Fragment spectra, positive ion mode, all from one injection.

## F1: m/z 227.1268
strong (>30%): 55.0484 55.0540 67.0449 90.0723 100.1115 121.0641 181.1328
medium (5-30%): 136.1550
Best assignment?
Composition C12H19O4+; not identified further. A better scan would help confirm this. Much of the strong signal is not assigned to this ion. The spectrum may be mixed. Eluted at 133 s. Collision energy 35.

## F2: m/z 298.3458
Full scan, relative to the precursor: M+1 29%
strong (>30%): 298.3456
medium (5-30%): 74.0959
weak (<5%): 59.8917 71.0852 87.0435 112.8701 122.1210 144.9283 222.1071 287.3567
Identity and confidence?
Assigned ions: 74.0959 C4H12N+, 71.0852 C5H11+. Composition C20H44N+; not identified further. Eluted at 133 s. Collision energy 35.

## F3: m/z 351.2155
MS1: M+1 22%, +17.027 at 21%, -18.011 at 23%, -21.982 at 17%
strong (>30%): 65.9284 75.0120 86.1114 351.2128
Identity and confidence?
Ion formula probably C20H31O5+. Much of the strong signal is not assigned to this ion. Eluted at 134 s. Collision energy 35.

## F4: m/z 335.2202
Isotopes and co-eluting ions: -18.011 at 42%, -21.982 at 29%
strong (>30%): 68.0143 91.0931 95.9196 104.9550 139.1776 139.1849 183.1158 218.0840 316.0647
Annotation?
Composition C20H31O4+; not identified further. A better scan would help confirm this. Much of the strong signal is not assigned to this ion. Eluted at 134 s. Collision energy 35.

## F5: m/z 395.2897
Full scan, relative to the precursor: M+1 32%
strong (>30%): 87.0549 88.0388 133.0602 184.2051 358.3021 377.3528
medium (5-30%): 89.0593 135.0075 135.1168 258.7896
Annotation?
Peaks explained: 133.0602 C4H9N2O3+, 88.0388 C3H6NO2+, 87.0549 C3H7N2O+. Likely the lipid FA 18:2 amide of asparagine (C22H38N2O4, [M+H]+). Confidence 0.71. Eluted at 134 s. Collision energy 35.

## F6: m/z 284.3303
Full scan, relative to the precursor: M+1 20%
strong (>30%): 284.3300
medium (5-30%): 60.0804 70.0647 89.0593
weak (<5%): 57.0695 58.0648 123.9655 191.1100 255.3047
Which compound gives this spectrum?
Peaks explained: 60.0804 C3H10N+, 58.0648 C3H8N+, 57.0695 C4H9+. Tentatively cetrimonium, CCCCCCCCCCCCCCCC[N+](C)(C)C or a related isomer (C19H42N, [M]+). Eluted at 135 s. Collision energy 35.

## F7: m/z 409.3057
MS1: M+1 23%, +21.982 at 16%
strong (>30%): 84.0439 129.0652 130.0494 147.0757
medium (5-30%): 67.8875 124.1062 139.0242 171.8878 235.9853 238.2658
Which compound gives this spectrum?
Tentatively the lipid FA 18:2 amide of glutamine (C23H40N2O4, [M+H]+). Confidence 0.50. Eluted at 136 s. Collision energy 35.

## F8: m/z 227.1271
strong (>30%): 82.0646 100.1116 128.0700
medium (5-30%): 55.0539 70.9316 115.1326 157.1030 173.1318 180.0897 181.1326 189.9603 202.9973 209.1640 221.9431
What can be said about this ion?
Ion formula probably C12H19O4+. A better scan would help confirm this. Much of the strong signal is not assigned to this ion. The spectrum may be mixed. Eluted at 137 s. Collision energy 35.

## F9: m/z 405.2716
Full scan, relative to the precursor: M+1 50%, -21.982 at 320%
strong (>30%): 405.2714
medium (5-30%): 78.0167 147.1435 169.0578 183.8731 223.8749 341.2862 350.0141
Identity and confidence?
Composition C21H38N2NaO4+; not identified further. This ion alone may not settle the call. Eluted at 137 s. Collision energy 35.

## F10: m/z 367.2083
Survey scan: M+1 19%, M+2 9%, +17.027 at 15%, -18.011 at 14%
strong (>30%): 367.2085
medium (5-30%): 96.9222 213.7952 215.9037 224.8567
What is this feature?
Ion formula probably C18H32NaO6+. A better scan would help confirm this. Eluted at 139 s. Collision energy 35.

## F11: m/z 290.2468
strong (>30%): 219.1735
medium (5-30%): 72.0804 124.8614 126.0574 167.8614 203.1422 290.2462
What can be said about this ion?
Fragment formulas: 219.1735 C15H23O+, 203.1422 C14H19O+, 72.0804 C4H10N+. Likely formula C19H31NO ([M+H]+, ion C19H32NO+). Likely class: Benzene and substituted derivatives. Confidence 0.86. Eluted at 140 s. Collision energy 35.
Possible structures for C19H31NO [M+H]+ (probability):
- 2,6-ditert-butyl-4-(pyrrolidin-1-ylmethyl)phenol, CC(C)(C)c1cc(CN2CCCC2)cc(C(C)(C)C)c1O: 0.49
- something else: 0.51

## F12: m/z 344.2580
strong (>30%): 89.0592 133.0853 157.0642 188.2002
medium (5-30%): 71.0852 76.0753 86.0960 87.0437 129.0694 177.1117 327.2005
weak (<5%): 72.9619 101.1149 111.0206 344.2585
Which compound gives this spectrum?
Formula: undetermined. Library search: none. The spectrum may be mixed. Eluted at 142 s. Collision energy 35.

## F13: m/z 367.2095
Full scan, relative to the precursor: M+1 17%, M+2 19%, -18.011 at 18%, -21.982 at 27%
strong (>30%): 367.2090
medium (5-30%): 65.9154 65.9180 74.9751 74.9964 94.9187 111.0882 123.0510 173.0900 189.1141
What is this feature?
Ion formula probably C18H32NaO6+. A better scan would help confirm this. Much of the strong signal is not assigned to this ion. Eluted at 142 s. Collision energy 35.

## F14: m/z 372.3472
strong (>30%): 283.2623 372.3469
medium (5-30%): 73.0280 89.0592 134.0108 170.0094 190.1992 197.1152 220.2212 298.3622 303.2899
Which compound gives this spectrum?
Tentatively 2-hexadecanoyloxyethyl-(2-hydroxyethyl)-dimethylazanium, CCCCCCCCCCCCCCCC(=O)OCC[N+](C)(C)CCO or a related isomer (C22H46NO3, [M]+). A better scan would help confirm this. Confidence 0.64. Eluted at 142 s. Collision energy 35.
Possible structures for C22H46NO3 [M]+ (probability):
- 2-hexadecanoyloxyethyl-(2-hydroxyethyl)-dimethylazanium, CCCCCCCCCCCCCCCC(=O)OCC[N+](C)(C)CCO: 0.64
- something else: 0.36

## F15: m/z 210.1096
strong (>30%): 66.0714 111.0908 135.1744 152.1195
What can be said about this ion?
Ion formula probably C9H17NNaO3+. A better scan would help confirm this. Much of the strong signal is not assigned to this ion. Eluted at 143 s. Collision energy 35.

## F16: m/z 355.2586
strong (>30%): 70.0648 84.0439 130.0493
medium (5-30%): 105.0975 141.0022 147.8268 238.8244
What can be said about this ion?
Likely formula C19H34N2O4 ([M+H]+, ion C19H35N2O4+). Likely class: Carboxylic acids and derivatives. A better scan would help confirm this. Confidence 0.90. Eluted at 143 s. Collision energy 35.

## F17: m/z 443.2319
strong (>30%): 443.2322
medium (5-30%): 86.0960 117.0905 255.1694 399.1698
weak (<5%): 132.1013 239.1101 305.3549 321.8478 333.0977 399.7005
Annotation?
Assigned ions: 255.1694 C13H23N2O3+, 117.0905 C6H13O2+, 86.0960 C5H12N+. Ion formula probably C28H31N2O3+. Confidence 0.71. The spectrum may be mixed. Eluted at 144 s. Collision energy 35.

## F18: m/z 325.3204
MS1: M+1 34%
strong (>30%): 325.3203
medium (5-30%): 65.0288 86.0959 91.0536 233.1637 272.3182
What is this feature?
Main product ions: 91.0536 C7H7+, 86.0959 C5H12N+. Ion formula probably C20H41N2O+. Confidence 0.74. Eluted at 144 s. Collision energy 35.

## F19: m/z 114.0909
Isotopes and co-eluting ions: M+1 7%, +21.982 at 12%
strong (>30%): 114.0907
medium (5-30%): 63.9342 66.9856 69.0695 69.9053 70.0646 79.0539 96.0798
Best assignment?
Mass differences fit H2O to 96.0798, H2O + NH3 to 79.0539, CH3NO to 69.0695. Fragments: 96.0798 C6H10N+, 79.0539 C6H7+, 70.0646 C4H8N+, 69.0695 C5H9+. [M+H]+ of C6H11NO; best candidate, uncertain: Caprolactam, OC1=NCCCCC1. Confidence 0.52. Eluted at 144 s. Collision energy 35.
Possible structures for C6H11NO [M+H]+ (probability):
- Caprolactam, OC1=NCCCCC1: 0.52
- Cyclohexanone oxime, ON=C1CCCCC1: 0.05
- 5-aminobicyclo[2.1.1]hexan-2-ol, NC1C2CC(O)C1C2: 0.04
- something else: 0.39

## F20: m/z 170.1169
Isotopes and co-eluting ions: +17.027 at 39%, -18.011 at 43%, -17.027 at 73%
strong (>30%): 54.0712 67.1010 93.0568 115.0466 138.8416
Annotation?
Composition C9H16NO2+; not identified further. Eluted at 145 s. Collision energy 35.

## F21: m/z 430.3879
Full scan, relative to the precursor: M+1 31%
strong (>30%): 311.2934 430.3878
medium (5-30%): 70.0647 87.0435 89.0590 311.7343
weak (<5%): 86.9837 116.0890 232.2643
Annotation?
Assigned ions: 311.2934 C20H39O2+, 87.0435 C4H7O2+, 70.0647 C4H8N+. Ion formula probably C25H52NO4+. Confidence 0.81. Eluted at 145 s. Collision energy 35.

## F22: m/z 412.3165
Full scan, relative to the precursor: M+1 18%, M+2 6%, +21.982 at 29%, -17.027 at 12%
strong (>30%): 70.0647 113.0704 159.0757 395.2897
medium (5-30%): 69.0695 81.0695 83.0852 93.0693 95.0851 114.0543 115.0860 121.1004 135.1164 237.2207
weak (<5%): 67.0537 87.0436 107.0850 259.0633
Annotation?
Mass differences fit NH3 to 395.2897. Tentatively the lipid FA 16:1 amide of citrulline (C22H41N3O4, [M+H]+). Confidence 0.68. Eluted at 146 s. Collision energy 35.

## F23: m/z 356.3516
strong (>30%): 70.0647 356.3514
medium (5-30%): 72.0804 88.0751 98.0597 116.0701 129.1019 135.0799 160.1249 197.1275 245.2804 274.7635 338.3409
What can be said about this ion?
Main product ions: 338.3409 C22H44NO+, 116.0701 C5H10NO2+, 88.0751 C4H10NO+, 70.0647 C4H8N+. Ion formula probably C22H46NO2+. Confidence 0.76. The spectrum may be mixed. Eluted at 147 s. Collision energy 35.

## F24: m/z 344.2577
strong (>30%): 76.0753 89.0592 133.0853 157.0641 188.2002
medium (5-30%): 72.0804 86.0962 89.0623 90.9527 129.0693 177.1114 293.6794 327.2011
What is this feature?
Ion formula probably C22H34NO2+. The call may need more than this one scan. Confidence 0.78. The spectrum may be mixed. Eluted at 148 s. Collision energy 35.

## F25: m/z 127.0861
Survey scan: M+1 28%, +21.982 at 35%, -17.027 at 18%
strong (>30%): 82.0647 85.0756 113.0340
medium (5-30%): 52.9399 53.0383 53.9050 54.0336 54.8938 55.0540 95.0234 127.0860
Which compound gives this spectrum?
Mass differences fit C2H2O to 85.0756, CH3NO to 82.0647. Formula: undetermined. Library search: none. Eluted at 148 s. Collision energy 35.

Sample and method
Source: Homo sapiens
Mass spectrometer: Obitrap ID-X Tribrid
Method: HILIC, positive ESI, metabolomics
Material: tibial bone
Decomposition stage: Fresh
Time: 2-10 days (fresh, pre-placement)
Clinical group: deceased body donor
Dataset: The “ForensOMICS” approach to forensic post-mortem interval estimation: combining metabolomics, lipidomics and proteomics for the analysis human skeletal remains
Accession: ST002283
